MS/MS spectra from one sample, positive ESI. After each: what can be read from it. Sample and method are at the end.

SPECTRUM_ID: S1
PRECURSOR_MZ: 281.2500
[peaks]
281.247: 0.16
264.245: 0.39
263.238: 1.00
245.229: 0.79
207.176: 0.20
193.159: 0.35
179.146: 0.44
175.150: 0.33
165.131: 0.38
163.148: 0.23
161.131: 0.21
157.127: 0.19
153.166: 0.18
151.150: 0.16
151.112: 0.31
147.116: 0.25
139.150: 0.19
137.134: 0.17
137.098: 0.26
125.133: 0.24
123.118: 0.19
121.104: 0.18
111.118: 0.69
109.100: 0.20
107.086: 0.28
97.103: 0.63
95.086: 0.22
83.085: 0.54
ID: Tentatively the lipid FA 18:2 (C18H32O2, [M+H]+). Observed at 7.2 min.
Assigned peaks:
  83.085: C6H11+
  95.086: C7H11+
  107.086: C8H11+
  111.118: C8H15+
  123.118: C9H15+
  125.133: C9H17+
  137.134: C10H17+
  147.116: C11H15+
  151.112: C10H15O+
  163.148: C12H19+
  193.159: C13H21O+
  207.176: C14H23O+
  245.229: C18H29+
  263.238: C18H31O+
  281.247: precursor

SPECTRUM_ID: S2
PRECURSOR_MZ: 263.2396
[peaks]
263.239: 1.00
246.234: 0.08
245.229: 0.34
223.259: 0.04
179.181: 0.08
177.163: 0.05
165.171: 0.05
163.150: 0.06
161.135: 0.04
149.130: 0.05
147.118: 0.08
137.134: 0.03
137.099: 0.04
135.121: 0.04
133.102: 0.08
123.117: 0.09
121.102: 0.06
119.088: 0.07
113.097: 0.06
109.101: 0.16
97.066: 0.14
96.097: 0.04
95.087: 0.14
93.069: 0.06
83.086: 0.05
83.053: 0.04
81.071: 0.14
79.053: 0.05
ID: Likely formula C18H32O2 ([M+H-H2O]+, ion C18H31O+). Class: Fatty Acyls. Observed at 7.2 min.
Assigned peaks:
  81.071: C6H9+
  83.086: C6H11+
  95.087: C7H11+
  97.066: C6H9O+
  109.101: C8H13+
  113.097: C7H13O+
  121.102: C9H13+
  123.117: C9H15+
  133.102: C10H13+
  147.118: C11H15+
  177.163: C13H21+
  179.181: C13H23+
  245.229: C18H29+
  263.239: precursor

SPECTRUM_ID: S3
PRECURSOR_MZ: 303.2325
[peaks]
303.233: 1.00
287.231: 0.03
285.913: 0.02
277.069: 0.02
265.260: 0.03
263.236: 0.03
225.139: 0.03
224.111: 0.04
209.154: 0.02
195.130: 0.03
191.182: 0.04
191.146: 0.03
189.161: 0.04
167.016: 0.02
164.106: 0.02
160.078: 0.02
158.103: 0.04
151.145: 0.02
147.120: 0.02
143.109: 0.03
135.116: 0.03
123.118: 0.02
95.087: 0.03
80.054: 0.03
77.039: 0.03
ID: Ion formula probably C20H31O2+. Observed at 7.2 min.

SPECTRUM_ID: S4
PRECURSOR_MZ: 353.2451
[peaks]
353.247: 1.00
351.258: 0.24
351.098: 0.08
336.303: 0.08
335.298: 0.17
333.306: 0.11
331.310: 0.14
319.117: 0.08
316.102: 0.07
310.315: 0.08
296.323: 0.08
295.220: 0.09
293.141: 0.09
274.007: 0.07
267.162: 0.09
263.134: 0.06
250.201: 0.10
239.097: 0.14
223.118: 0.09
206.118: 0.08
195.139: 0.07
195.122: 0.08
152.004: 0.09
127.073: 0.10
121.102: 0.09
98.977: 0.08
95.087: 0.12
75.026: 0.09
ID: Composition C22H34NaO2+; not identified further. This ion alone may not settle the call. Observed at 7.2 min.

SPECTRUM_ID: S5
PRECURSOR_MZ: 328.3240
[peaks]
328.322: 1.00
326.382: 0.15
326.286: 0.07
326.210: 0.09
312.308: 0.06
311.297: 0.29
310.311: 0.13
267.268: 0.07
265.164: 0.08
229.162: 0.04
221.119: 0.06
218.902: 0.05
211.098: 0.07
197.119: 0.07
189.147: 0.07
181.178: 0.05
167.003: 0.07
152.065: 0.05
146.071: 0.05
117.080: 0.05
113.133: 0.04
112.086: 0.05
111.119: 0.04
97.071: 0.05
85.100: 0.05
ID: Composition C20H42NO2+; not identified further. A better scan would help confirm this. Observed at 7.3 min.

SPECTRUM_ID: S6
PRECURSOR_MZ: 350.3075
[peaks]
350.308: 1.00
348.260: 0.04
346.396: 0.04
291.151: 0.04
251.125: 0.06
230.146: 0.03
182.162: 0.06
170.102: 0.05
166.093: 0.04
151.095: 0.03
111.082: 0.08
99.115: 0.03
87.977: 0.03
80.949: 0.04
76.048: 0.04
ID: Ion formula probably C22H40NO2+. A better scan would help confirm this. Observed at 7.3 min.

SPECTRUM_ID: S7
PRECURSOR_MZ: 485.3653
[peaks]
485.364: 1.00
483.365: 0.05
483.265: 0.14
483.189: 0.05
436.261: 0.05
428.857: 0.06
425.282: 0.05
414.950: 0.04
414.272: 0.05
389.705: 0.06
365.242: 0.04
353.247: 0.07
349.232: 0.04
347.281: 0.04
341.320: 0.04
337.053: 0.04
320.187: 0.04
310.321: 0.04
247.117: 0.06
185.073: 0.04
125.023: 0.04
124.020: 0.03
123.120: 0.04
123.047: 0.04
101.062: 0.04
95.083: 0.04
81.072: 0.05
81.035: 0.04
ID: Ion formula probably C31H49O4+. A better scan would help confirm this. Observed at 7.3 min.

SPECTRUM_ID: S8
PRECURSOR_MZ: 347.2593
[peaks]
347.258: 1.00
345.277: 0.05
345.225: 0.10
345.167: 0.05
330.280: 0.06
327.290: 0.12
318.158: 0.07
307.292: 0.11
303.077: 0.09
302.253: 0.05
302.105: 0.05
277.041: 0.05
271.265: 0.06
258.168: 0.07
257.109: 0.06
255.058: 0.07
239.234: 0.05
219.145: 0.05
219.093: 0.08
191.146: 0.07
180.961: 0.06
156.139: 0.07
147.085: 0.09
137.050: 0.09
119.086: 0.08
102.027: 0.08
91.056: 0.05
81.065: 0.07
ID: Ion formula probably C22H35O3+. A better scan would help confirm this. Observed at 7.4 min.

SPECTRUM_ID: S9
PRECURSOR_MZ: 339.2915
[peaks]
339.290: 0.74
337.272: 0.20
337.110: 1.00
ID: Ion formula probably C21H39O3+. A better scan would help confirm this. Observed at 7.4 min.

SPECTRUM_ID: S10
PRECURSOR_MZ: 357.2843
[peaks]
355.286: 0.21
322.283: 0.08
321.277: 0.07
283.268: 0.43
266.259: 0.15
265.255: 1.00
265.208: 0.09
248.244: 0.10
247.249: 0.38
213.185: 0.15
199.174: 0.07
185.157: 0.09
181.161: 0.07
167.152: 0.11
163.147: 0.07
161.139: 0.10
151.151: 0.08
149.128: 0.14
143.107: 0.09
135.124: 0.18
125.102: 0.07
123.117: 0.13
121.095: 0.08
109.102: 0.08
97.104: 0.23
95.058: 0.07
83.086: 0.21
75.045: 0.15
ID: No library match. Formula: undetermined. Low-mass fragments fit 161.139 C6H17N4O+, 149.128 C6H17N2O2+, 123.117 C9H15+, 109.102 C8H13+, 83.086 C6H11+, 75.045 C3H7O2+. Observed at 7.4 min.

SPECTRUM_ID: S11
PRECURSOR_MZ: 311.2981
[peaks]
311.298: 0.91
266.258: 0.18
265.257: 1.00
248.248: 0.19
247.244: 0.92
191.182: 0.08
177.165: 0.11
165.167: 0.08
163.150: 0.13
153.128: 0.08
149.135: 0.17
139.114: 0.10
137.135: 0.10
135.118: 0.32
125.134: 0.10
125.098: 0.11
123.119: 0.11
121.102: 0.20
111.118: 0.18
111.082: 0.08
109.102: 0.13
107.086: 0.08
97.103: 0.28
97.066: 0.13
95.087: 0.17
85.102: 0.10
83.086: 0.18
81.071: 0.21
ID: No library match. Formula: undetermined. Precursor loses C2H6O to 265.257. Low-mass fragments fit 125.134 C9H17+, 111.118 C8H15+, 111.082 C7H11O+, 109.102 C8H13+, 107.086 C8H11+, 97.066 C6H9O+, 95.087 C7H11+, 85.102 C6H13+, 83.086 C6H11+, 81.071 C6H9+. Observed at 7.5 min.

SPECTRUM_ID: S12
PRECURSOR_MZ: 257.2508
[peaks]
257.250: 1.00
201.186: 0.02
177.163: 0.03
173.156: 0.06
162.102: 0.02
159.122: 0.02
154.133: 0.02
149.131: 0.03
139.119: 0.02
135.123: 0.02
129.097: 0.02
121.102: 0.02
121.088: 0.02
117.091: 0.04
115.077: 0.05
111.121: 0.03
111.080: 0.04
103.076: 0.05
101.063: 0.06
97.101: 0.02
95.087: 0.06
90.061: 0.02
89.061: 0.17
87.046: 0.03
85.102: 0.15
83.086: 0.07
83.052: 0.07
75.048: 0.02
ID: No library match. Formula: undetermined. Low-mass fragments fit 115.077 C6H11O2+, 89.061 C4H9O2+. Observed at 7.5 min.

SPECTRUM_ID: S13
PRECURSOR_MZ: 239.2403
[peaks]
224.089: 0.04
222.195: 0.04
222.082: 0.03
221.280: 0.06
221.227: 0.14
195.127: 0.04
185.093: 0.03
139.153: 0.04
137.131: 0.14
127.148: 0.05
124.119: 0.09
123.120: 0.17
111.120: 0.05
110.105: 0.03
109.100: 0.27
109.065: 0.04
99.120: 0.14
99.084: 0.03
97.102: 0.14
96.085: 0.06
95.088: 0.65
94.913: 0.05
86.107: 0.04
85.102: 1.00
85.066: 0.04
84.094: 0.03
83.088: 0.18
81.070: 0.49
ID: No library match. Formula: undetermined. Observed at 7.5 min.

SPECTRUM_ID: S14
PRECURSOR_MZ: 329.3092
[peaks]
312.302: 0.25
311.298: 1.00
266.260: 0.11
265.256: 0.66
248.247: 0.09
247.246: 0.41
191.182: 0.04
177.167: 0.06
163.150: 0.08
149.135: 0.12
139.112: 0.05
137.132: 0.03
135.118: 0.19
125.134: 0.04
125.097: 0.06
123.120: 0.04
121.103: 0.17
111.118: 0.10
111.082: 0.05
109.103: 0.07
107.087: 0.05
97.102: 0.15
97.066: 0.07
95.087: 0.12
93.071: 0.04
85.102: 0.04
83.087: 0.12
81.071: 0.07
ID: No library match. Formula: undetermined. Precursor loses H2O to 311.298. Low-mass fragments fit 125.097 C8H13O+, 111.118 C8H15+, 111.082 C7H11O+, 109.103 C8H13+, 97.102 C7H13+, 97.066 C6H9O+, 83.087 C6H11+, 81.071 C6H9+. Observed at 7.5 min.

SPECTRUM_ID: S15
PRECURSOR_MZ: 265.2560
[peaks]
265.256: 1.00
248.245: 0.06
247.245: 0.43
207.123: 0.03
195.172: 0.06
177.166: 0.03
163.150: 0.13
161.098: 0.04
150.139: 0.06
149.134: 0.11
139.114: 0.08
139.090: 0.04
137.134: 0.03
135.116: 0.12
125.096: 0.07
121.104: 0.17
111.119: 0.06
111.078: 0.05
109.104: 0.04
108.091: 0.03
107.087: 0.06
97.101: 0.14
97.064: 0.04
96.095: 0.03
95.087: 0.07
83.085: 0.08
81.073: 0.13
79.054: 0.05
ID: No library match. Formula: undetermined. Precursor loses H2O to 247.245. Low-mass fragments fit 149.134 C11H17+, 137.134 C10H17+, 95.087 C7H11+. Observed at 7.5 min.

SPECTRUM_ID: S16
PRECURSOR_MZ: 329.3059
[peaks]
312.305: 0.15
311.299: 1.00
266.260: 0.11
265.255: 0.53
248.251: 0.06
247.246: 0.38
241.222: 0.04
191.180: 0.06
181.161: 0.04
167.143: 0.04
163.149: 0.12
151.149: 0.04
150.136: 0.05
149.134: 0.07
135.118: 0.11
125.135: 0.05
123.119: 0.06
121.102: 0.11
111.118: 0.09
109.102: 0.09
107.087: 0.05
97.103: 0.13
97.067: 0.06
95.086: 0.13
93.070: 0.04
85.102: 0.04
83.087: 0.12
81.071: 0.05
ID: Likely formula C20H40O3 ([M+H]+, ion C20H41O3+). Observed at 7.5 min.

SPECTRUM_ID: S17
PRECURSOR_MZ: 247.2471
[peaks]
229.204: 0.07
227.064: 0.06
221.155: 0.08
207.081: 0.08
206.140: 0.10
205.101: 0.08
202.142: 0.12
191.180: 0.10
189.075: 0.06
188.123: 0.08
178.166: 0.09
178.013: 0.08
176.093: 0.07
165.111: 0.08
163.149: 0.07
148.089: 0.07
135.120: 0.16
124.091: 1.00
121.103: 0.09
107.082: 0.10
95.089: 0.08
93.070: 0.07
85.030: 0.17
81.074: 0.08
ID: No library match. Formula: undetermined. Observed at 7.5 min.

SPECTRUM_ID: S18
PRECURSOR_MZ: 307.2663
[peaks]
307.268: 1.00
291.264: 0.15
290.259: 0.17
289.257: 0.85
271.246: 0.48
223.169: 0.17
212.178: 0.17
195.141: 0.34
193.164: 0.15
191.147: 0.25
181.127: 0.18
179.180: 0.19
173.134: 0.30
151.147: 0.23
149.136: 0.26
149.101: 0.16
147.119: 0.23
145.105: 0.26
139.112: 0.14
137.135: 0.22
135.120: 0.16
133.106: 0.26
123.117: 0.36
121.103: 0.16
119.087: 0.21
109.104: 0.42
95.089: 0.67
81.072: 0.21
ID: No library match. Formula: undetermined. Precursor loses H2O to 289.257, 2 H2O to 271.246. Low-mass fragments fit 147.119 C11H15+, 121.103 C9H13+. Observed at 7.5 min.

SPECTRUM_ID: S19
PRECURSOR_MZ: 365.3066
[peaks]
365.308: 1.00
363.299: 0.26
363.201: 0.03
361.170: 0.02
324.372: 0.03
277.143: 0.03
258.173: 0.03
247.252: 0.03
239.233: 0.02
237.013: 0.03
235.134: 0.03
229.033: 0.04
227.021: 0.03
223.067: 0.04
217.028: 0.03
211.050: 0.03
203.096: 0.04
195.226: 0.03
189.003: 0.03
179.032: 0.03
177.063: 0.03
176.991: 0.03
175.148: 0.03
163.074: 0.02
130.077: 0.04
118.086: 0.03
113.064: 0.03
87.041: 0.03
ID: Ion formula probably C23H41O3+. A better scan would help confirm this. Observed at 7.5 min.

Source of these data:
Sample origin: Homo sapiens
MS platform: impact
Run details: material: feces; clinical group: healthy; method: C18 reverse phase, ESI positive, Maxis Impact HD; time: day 24; extract: ethanol-water (9:1)
Study: Malawi Legume Study
Keywords: Stool, metabolomics
